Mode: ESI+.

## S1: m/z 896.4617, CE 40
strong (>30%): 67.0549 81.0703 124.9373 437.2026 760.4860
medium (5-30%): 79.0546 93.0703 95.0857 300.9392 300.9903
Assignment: Low-mass fragments fit 95.0857 C7H11+, 93.0703 C7H9+, 81.0703 C6H9+, 79.0546 C6H7+, 67.0549 C5H7+. The spectrum may be mixed. Observed at 657 s.

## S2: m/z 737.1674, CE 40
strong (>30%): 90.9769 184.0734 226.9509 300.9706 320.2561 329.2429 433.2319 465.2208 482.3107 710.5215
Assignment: Unassigned. The spectrum may be mixed. Observed at 677 s.

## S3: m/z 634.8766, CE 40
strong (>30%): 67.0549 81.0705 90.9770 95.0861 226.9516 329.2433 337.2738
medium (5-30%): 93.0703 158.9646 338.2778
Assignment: Reads as inorganic or metal-containing ion. This scan alone may not settle the call. Confidence 0.78. The spectrum may be mixed. Observed at 679 s.

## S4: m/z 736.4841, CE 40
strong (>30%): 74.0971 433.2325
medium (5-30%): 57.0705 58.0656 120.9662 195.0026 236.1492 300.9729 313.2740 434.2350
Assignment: Low-mass fragments fit 74.0971 C4H12N+, 58.0656 C3H8N+, 57.0705 C4H9+. The spectrum may be mixed. Observed at 662 s.

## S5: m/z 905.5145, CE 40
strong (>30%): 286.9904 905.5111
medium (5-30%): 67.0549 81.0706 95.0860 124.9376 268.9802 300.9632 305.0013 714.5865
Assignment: Low-mass fragments fit 95.0860 C7H11+, 81.0706 C6H9+, 67.0549 C5H7+. The spectrum may be mixed. Observed at 657 s.

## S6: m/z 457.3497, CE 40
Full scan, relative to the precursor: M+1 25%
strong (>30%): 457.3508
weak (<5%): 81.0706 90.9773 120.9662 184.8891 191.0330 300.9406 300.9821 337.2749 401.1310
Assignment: Low-mass fragments fit 81.0706 C6H9+. Observed at 668 s.

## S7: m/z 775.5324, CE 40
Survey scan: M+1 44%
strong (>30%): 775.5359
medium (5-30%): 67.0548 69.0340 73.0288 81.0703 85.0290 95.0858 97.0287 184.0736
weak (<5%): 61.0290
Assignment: Low-mass fragments fit 97.0287 C5H5O2+, 95.0858 C7H11+, 85.0290 C4H5O2+, 81.0703 C6H9+, 73.0288 C3H5O2+, 69.0340 C4H5O+, 67.0548 C5H7+, 61.0290 C2H5O2+. Observed at 653 s.

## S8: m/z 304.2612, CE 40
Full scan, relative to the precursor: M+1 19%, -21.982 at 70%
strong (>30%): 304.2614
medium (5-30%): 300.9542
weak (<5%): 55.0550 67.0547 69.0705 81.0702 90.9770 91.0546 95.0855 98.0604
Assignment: Best ion formula, uncertain: C18H35NNaO+. May be an in-source fragment. Confidence 0.78. Observed at 666 s.
Annotated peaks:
  304.2614 = precursor
  98.0604 = C5H8NO+
  95.0855 = C7H11+
  91.0546 = C7H7+
  81.0702 = C6H9+
  69.0705 = C5H9+
  67.0547 = C5H7+
  55.0550 = C4H7+

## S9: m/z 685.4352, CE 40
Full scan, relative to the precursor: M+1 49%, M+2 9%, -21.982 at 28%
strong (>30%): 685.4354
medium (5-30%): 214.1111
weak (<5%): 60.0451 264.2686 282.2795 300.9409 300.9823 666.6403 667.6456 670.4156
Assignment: Ion formula C42H63NaO4P+; adduct and structure open. This ion alone may not settle the call. Observed at 676 s.

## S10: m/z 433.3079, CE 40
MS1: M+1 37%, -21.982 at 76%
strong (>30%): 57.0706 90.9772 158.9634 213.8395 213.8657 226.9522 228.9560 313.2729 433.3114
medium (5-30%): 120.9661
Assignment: Low-mass fragments fit 57.0706 C4H9+. Observed at 656 s.

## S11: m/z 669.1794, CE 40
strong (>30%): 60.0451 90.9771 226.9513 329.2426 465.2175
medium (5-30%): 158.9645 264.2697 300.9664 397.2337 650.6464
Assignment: Low-mass fragments fit 60.0451 C2H6NO+. The spectrum may be mixed. Observed at 675 s.

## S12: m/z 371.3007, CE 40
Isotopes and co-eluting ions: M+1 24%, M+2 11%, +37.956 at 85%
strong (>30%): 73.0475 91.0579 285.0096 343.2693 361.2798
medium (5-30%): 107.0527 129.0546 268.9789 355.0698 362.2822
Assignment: Precursor loses C2H4 to 343.2693. Observed at 676 s.

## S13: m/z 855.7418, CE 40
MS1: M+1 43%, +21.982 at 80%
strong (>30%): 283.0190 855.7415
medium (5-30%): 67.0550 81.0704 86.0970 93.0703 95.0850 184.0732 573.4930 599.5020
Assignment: Low-mass fragments fit 93.0703 C7H9+, 86.0970 C5H12N+, 81.0704 C6H9+, 67.0550 C5H7+. Observed at 678 s.

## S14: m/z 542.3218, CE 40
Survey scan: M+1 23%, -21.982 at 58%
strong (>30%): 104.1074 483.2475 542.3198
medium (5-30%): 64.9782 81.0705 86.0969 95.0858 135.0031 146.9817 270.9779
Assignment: Likely formula C26H50NO7P ([M+Na]+, ion C26H50NNaO7P+). Likely class: Glycerophospholipids. Confidence 0.94. Observed at 669 s.
Annotated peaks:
  542.3198 = precursor
  146.9817 = C2H5NaO4P+
  104.1074 = C5H14NO+
  95.0858 = C7H11+
  86.0969 = C5H12N+
  81.0705 = C6H9+

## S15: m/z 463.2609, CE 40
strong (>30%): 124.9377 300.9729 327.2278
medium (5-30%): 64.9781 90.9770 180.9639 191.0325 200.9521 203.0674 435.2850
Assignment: Not annotated. The spectrum may be mixed. Observed at 663 s.

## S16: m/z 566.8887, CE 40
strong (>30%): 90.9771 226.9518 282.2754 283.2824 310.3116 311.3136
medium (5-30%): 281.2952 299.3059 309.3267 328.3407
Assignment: Likely salt cluster ion: C8O8F12Na5+. This scan alone may not settle the call. Confidence 0.80. The spectrum may be mixed. Observed at 680 s.

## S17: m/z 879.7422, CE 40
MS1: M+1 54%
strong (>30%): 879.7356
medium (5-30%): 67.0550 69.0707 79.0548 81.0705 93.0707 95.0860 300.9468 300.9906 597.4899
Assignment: Low-mass fragments fit 95.0860 C7H11+, 93.0707 C7H9+, 81.0705 C6H9+, 79.0548 C6H7+, 69.0707 C5H9+, 67.0550 C5H7+. Observed at 673 s.

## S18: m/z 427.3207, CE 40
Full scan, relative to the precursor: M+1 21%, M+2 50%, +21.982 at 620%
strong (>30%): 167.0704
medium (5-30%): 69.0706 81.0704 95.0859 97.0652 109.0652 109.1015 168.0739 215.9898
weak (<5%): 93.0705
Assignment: Tentatively CC(C)=CCCC(C)=CCCC(C)=CCCC1(C)CCc2c(C)c(C)c(O)c(O)c2O1 or a related isomer (C28H42O3, [M+H]+). Likely class: Prenol lipids. Confidence 0.51. Observed at 662 s.
Annotated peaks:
  167.0704 = C9H11O3+
  109.1015 = C8H13+
  109.0652 = C7H9O+
  97.0652 = C6H9O+
  95.0859 = C7H11+
  93.0705 = C7H9+
  81.0704 = C6H9+
  69.0706 = C5H9+

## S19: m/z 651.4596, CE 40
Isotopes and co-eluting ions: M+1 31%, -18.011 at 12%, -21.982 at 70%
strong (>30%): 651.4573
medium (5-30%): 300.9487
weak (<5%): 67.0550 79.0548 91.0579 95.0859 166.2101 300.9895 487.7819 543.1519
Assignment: Low-mass fragments fit 95.0859 C7H11+, 79.0548 C6H7+, 67.0550 C5H7+. Observed at 678 s.

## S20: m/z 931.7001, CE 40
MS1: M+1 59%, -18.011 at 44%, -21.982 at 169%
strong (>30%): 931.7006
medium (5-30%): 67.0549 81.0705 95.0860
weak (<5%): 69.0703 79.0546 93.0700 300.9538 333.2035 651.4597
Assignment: Best ion formula, uncertain: C57H96NaO8+. Observed at 678 s.
Annotated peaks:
  931.7006 = precursor
  651.4597 = C39H64NaO6+
  333.2035 = C18H30NaO4+
  95.0860 = C7H11+
  93.0700 = C7H9+
  81.0705 = C6H9+
  79.0546 = C6H7+
  69.0703 = C5H9+
  67.0549 = C5H7+

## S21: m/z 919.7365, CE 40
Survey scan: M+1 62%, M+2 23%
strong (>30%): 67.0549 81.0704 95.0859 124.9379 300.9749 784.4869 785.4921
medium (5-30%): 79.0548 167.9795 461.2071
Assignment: Low-mass fragments fit 95.0859 C7H11+, 81.0704 C6H9+, 79.0548 C6H7+, 67.0549 C5H7+. Observed at 664 s.

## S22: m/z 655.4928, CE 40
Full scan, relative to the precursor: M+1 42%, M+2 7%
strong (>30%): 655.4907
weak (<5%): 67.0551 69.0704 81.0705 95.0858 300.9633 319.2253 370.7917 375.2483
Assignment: Likely formula C39H68O6 ([M+Na]+, ion C39H68NaO6+). Confidence 0.84. Observed at 675 s.
Annotated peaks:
  655.4907 = precursor
  319.2253 = C18H32NaO3+
  95.0858 = C7H11+
  81.0705 = C6H9+
  69.0704 = C5H9+
  67.0551 = C5H7+

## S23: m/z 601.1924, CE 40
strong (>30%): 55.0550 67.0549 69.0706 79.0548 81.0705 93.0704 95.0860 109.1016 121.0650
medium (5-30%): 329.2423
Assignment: Candidate ion formulas, none certain: C30H33O13+ (88% of fragment height). Top candidate: [M+H]+ of C30H32O13. If C30H33O13+: fragment formulas: 121.0650 C8H9O+, 109.1016 C8H13+, 95.0860 C7H11+, 93.0704 C7H9+, 81.0705 C6H9+, 79.0548 C6H7+, 69.0706 C5H9+, 67.0549 C5H7+, 55.0550 C4H7+. The spectrum may be mixed. Observed at 675 s.

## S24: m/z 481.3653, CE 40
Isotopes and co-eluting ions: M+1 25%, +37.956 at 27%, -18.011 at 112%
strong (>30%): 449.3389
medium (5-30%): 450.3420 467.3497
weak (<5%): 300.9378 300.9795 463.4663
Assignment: Candidate ion formulas, none certain: C25H54O6P+ (61% of fragment height). Observed at 656 s.

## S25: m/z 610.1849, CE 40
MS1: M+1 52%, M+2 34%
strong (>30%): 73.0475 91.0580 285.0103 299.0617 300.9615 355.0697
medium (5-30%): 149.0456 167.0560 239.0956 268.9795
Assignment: Reads as siloxane background ion. Confidence 0.95. Observed at 673 s.

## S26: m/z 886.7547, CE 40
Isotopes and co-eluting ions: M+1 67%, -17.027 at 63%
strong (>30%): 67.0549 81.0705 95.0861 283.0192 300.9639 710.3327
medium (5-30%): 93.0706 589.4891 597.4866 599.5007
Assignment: Low-mass fragments fit 95.0861 C7H11+, 93.0706 C7H9+, 81.0705 C6H9+, 67.0549 C5H7+. Observed at 677 s.

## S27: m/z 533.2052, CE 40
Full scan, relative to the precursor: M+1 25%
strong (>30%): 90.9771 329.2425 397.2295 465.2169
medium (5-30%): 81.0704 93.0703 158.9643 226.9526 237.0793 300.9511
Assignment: Low-mass fragments fit 93.0703 C7H9+, 81.0704 C6H9+. Observed at 676 s.

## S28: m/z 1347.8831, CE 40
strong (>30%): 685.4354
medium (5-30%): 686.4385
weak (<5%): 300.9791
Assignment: Ion formula C84H126NaO8P2+; adduct and structure open. This ion alone may not settle the call. Some main peaks are unassigned, so the spectrum may be mixed. Observed at 656 s.

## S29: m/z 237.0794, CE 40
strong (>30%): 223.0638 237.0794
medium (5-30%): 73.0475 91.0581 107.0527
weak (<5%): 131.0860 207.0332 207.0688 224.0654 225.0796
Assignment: Reads as siloxane background ion. Confidence 0.95. Observed at 677 s.

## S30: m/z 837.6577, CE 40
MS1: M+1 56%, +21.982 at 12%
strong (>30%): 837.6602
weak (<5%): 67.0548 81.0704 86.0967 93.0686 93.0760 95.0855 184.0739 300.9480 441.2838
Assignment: Low-mass fragments fit 95.0855 C7H11+, 86.0967 C5H12N+, 81.0704 C6H9+, 67.0548 C5H7+. Observed at 654 s.

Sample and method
Organism: Triticum aestivum
Acquired on: Thermo Q Exactive HF-X Orbitrap
Run details: material: grain; method: positive polarity, C18; strain: Zhoumai 22; extract: 80% methanol; chromatography: Reversed phase; Thermo Hypersil GOLD C18 (100 x 2.1mm, 1.9um); cultivar: ZM22
Data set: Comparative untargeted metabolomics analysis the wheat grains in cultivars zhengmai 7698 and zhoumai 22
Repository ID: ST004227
